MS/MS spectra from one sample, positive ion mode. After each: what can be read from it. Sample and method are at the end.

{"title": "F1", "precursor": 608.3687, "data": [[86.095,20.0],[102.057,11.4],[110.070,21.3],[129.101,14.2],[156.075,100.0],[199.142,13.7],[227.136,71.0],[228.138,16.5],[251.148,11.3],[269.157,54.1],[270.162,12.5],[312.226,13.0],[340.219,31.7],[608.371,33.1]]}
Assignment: Low-mass fragments fit 110.070 C5H8N3+. Often a marker: 110.070 (histidine immonium); isomers are possible. Elutes at 5.2 min.

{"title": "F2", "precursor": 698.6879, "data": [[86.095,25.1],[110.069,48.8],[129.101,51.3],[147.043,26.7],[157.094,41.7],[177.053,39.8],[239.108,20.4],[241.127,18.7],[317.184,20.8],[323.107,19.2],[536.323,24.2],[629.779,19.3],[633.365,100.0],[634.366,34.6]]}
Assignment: Unassigned. Elutes at 5.1 min.

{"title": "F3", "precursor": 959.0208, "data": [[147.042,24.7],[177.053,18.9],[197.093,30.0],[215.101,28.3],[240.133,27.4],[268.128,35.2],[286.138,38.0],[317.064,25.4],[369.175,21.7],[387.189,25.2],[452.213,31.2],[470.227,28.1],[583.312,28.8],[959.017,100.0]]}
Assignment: Not annotated. Elutes at 5.2 min.

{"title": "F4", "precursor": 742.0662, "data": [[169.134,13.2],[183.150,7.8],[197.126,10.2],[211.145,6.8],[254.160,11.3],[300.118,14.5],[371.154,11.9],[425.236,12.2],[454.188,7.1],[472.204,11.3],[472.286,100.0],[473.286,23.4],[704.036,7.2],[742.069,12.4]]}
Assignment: Low-mass fragments fit 169.134 C9H17N2O+. Elutes at 5.2 min.

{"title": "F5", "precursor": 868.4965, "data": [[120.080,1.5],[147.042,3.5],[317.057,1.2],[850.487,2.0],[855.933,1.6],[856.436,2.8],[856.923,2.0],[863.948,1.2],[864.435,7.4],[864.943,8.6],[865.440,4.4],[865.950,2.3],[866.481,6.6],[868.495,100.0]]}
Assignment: Losses from the precursor: H2O to 850.487. Low-mass fragments fit 120.080 C8H10N+. Often a marker: 120.080 (phenylalanine immonium); isomers are possible. Elutes at 5.1 min.

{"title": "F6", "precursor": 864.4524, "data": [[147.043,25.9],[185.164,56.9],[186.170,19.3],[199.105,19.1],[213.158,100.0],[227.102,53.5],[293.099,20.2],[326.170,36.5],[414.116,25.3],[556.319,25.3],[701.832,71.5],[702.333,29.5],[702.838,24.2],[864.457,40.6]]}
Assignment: No annotation. Elutes at 5.2 min.

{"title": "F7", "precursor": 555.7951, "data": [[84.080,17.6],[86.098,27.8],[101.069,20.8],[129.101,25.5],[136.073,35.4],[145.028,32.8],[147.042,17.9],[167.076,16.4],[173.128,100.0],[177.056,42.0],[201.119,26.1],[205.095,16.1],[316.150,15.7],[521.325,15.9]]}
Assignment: Low-mass fragments fit 84.080 C5H10N+. Often a marker: 84.080 (lysine or pipecolate immonium); isomers are possible. Elutes at 5.2 min.

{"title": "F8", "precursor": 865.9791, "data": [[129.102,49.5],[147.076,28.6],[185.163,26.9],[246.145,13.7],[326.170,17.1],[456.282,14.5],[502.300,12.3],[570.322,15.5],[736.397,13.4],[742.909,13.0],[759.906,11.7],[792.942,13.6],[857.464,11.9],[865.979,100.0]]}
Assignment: Low-mass fragments fit 147.076 C5H11N2O3+, 129.102 C6H13N2O+. Elutes at 4.9 min.

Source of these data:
Organism: Solanum tuberosum
MS platform: maXis Impact
Material: potato tuber
Strain: Purple Majesty
Flesh color: Purple
Method: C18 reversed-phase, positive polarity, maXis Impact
Treatment: Steamed
Dataset: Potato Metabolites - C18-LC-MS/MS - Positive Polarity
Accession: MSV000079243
